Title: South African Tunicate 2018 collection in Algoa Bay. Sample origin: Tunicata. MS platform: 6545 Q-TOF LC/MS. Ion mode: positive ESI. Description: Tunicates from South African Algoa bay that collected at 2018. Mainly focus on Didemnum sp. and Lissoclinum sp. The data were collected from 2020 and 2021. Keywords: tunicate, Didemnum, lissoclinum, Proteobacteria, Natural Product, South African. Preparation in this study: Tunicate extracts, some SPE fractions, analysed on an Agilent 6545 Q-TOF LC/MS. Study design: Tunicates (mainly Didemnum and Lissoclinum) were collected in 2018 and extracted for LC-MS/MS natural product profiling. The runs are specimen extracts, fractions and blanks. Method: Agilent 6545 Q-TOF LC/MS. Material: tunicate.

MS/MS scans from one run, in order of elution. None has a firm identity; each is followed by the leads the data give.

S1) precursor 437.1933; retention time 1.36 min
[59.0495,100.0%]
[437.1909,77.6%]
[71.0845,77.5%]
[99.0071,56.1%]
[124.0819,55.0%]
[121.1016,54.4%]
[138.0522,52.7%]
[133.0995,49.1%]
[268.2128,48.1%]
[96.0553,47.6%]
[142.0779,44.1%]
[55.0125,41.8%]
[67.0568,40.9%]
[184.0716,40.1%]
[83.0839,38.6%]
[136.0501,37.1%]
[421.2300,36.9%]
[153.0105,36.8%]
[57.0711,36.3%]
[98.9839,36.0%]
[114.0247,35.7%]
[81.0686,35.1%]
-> Small ions: 121.1016 C9H13+, 99.0071 C4H3O3+, 96.0553 C4H6N3+, 59.0495 C3H7O+.

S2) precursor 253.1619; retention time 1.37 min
[109.0997,100.0%]
[69.0696,85.0%] [C5H9+]
[95.0857,79.1%] [C7H11+]
[55.0536,66.9%] [C4H7+]
[147.1166,64.1%] [C11H15+]
[107.0844,39.6%]
[121.1007,36.0%] [C9H13+]
[57.0690,33.8%] [C4H9+]
[135.1152,28.7%]
[240.0964,27.2%]
[133.1007,26.2%] [C10H13+]
[105.0683,25.5%]
[93.0703,22.3%] [C7H9+]
[171.1164,20.7%] [C13H15+ (loss of C2H10OS)]
[149.1302,20.6%]
[81.0704,19.6%] [C6H9+]
[193.1035,18.8%] [C12H17S+ (loss of C3H8O)]
[57.0324,18.4%]
[117.0356,18.3%]
[123.1170,17.8%] [C9H15+]
[105.0361,17.6%] [C4H9OS+]
[87.0270,17.5%] [C4H7S+]
-> Ion formula probably C15H25OS+. This scan alone may not settle the call.

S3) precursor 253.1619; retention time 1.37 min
[77.0378,100.0%] [C6H5+]
[91.0543,51.6%] [C7H7+]
[79.0540,33.7%] [C6H7+]
[128.0630,29.8%]
[65.0389,22.5%] [C5H5+]
[105.0708,22.3%] [C8H9+]
[82.0735,21.9%]
[67.0547,19.6%] [C5H7+]
[103.0531,17.8%]
[56.9655,12.4%]
[95.0856,12.3%] [C7H11+]
[102.0444,10.9%]
[141.0686,10.0%]
[56.0569,10.0%]
[70.9800,9.9%]
[55.0542,9.7%] [C4H7+]
[58.9948,9.6%] [C2H3S+]
[66.0452,9.1%]
[104.0561,8.8%]
[85.0101,8.1%] [C4H5S+]
[100.0747,7.9%]
[62.9899,7.4%] [CH3OS+]
-> Ion formula probably C15H25OS+. This scan alone may not settle the call.

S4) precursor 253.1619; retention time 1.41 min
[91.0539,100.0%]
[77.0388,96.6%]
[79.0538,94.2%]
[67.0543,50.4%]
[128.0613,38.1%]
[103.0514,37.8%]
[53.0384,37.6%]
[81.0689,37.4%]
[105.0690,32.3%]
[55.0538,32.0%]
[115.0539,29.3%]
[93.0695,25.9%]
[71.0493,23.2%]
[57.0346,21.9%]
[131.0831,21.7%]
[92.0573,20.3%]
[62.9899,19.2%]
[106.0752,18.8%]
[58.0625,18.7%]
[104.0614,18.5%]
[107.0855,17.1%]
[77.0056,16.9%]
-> Small ions: 107.0855 C8H11+, 105.0690 C8H9+, 93.0695 C7H9+, 91.0539 C7H7+, 81.0689 C6H9+, 79.0538 C6H7+, 77.0388 C6H5+, 71.0493 C4H7O+, 67.0543 C5H7+, 55.0538 C4H7+, 53.0384 C4H5+. Commonly read as 91.0539 (benzyl or tropylium), though other structures fit.

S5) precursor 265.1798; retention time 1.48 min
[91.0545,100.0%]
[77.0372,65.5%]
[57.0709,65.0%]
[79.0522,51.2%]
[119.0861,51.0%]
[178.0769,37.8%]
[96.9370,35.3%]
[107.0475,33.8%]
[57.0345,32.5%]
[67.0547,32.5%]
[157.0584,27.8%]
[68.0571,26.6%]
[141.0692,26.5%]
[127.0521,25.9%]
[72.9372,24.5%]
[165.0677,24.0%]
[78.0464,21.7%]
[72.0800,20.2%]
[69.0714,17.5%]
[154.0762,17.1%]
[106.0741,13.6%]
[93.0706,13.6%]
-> Composition C16H25O3+; not identified further. Some main peaks are unassigned, so the spectrum may be mixed.

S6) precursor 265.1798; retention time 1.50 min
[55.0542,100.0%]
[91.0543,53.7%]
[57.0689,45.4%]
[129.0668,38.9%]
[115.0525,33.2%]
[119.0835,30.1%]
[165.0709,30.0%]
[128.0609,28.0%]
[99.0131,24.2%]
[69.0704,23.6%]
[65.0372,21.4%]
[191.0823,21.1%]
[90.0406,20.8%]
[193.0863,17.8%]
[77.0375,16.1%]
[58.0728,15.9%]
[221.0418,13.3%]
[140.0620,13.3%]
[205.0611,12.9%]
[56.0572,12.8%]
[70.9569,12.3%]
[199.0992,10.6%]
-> Composition C16H25O3+; not identified further.

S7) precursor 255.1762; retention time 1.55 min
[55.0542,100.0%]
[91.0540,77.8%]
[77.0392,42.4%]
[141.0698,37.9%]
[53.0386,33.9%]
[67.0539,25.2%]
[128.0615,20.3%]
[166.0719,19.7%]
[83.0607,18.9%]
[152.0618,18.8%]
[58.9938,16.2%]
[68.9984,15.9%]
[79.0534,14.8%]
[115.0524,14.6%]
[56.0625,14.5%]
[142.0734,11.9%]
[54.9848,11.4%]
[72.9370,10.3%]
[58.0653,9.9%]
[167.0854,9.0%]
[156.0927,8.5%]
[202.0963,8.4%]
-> Small ions: 141.0698 C11H9+, 79.0534 C6H7+, 77.0392 C6H5+, 67.0539 C5H7+, 55.0542 C4H7+, 53.0386 C4H5+.

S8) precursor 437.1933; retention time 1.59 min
[121.1010,100.0%] [C9H13+]
[252.1700,46.9%]
[108.0874,43.3%]
[107.0857,37.9%] [C8H11+]
[55.0541,37.6%] [C4H7+]
[137.0949,36.1%]
[55.0174,35.2%] [C3H3O+]
[89.0592,33.6%]
[159.0992,33.3%]
[79.0545,31.3%] [C6H7+]
[179.0621,30.8%]
[70.0730,30.7%]
[210.1136,29.6%]
[144.0081,29.3%]
[170.1085,28.8%] [C13H14+•]
[67.0552,28.3%]
[111.0775,27.8%] [C5H12NaO+]
[337.1421,27.4%]
[97.0623,26.1%] [C4H10NaO+]
[187.1111,26.0%] [C13H15O+]
[265.1919,25.9%]
[93.0706,25.0%] [C7H9+]
-> Ion formula probably C24H30NaO6+.

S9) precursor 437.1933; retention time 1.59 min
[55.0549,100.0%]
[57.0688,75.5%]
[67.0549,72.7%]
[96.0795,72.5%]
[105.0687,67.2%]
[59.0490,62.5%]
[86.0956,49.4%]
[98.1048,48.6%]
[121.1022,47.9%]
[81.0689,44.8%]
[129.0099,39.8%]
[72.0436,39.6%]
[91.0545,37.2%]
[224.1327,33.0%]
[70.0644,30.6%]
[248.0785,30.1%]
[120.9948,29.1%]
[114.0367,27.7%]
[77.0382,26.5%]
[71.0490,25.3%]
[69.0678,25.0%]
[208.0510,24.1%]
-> Small ions: 91.0545 C7H7+, 86.0956 C5H12N+, 81.0689 C6H9+, 77.0382 C6H5+, 72.0436 C3H6NO+, 70.0644 C4H8N+, 67.0549 C5H7+, 59.0490 C3H7O+, 55.0549 C4H7+. Commonly read as 91.0545 (benzyl or tropylium), 86.0956 (leucine or isoleucine immonium), 70.0644 (proline immonium), though other structures fit.

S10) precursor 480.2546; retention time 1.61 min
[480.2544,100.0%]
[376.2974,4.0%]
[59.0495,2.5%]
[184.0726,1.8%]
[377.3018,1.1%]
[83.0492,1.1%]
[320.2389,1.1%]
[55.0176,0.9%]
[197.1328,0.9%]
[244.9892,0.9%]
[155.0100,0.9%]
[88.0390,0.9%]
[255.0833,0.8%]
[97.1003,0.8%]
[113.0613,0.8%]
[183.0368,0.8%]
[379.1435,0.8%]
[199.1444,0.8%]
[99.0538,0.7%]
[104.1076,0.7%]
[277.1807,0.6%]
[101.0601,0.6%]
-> Small ions: 104.1076 C5H14NO+, 101.0601 C5H9O2+, 97.1003 C7H13+, 88.0390 C3H6NO2+, 83.0492 C5H7O+, 59.0495 C3H7O+, 55.0176 C3H3O+. Commonly read as 104.1076 (choline), though other structures fit.

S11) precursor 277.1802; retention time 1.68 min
[55.0183,100.0%] [C3H3O+]
[77.0387,31.5%] [C6H5+]
[79.0536,30.6%] [C6H7+]
[67.0538,25.9%] [C5H7+]
[91.0556,24.0%]
[81.0689,23.7%] [C6H9+]
[55.0545,22.6%] [C4H7+]
[53.0391,21.7%] [C4H5+]
[128.0619,13.7%] [C10H8+•]
[95.0482,11.7%] [C6H7O+]
[57.0328,11.5%] [C3H5O+]
[105.0679,8.8%]
[93.0700,8.6%] [C7H9+]
[92.0622,8.6%]
[166.0765,8.4%]
[141.0519,7.9%]
[78.0486,7.8%]
[228.0919,7.5%]
[165.0662,7.4%]
[104.0574,7.3%]
[123.0800,7.3%] [C8H11O+]
[144.0560,6.2%]
-> Likely formula C17H24O3 ([M+H]+, ion C17H25O3+).

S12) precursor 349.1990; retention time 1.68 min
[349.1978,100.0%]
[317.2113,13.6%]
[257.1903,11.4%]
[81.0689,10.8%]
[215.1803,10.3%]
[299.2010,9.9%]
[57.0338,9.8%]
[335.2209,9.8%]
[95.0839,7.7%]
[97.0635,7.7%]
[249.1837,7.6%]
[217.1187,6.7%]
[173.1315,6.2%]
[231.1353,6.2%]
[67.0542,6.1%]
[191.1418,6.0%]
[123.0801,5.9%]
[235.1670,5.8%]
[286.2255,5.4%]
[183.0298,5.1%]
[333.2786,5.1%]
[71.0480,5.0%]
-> Small ions: 173.1315 C13H17+, 67.0542 C5H7+, 57.0338 C3H5O+.

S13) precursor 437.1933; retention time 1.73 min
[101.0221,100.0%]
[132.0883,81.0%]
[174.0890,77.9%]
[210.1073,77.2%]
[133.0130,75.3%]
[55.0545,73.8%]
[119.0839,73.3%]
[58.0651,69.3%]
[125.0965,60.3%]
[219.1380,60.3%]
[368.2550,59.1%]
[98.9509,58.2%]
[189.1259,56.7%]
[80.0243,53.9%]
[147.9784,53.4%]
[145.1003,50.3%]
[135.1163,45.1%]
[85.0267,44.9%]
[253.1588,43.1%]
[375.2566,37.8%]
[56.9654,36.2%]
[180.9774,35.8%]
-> Small ions: 145.1003 C11H13+, 135.1163 C10H15+, 125.0965 C8H13O+, 58.0651 C3H8N+, 55.0545 C4H7+.

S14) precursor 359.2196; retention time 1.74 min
[67.0537,100.0%] [C5H7+]
[91.0541,38.4%] [C7H7+]
[133.1023,36.6%]
[95.0846,36.2%] [C7H11+]
[131.0833,32.6%]
[119.0851,31.7%] [C9H11+]
[79.0544,29.8%] [C6H7+]
[143.0864,27.6%] [C11H11+]
[55.0176,25.8%] [C3H3O+]
[81.0690,25.5%] [C6H9+]
[57.0320,25.1%]
[107.0847,22.1%] [C8H11+]
[135.0722,21.6%]
[190.0552,20.8%]
[55.0545,20.7%] [C4H7+]
[171.0662,20.4%]
[56.0497,19.8%]
[98.0712,19.8%]
[58.0728,19.6%]
[83.0837,19.4%]
[150.9933,18.4%]
[197.0971,18.2%]
-> Likely formula C20H32O4 ([M+Na]+, ion C20H32NaO4+).
Possible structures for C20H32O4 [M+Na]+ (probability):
Prostaglandin A1, CCCCCC(O)C=CC1C=CC(=O)C1CCCCCCC(=O)O (24%)
PGB1, CCCCCC(O)C=CC1=C(CCCCCCC(=O)O)C(=O)CC1 (8%)
something else (68%)

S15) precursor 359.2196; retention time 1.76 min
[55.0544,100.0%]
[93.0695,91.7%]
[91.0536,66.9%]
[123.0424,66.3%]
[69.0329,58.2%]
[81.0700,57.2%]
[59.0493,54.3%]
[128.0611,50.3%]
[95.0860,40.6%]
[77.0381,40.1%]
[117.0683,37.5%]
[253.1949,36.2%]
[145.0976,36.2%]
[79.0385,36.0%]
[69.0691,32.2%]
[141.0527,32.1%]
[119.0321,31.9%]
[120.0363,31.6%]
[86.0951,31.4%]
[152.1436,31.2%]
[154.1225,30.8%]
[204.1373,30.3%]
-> Small ions: 152.1436 C10H18N+, 95.0860 C7H11+, 93.0695 C7H9+, 91.0536 C7H7+, 81.0700 C6H9+, 79.0385 C2H7O3+, 77.0381 C6H5+, 69.0691 C5H9+, 59.0493 C3H7O+, 55.0544 C4H7+. Commonly read as 91.0536 (benzyl or tropylium), though other structures fit.
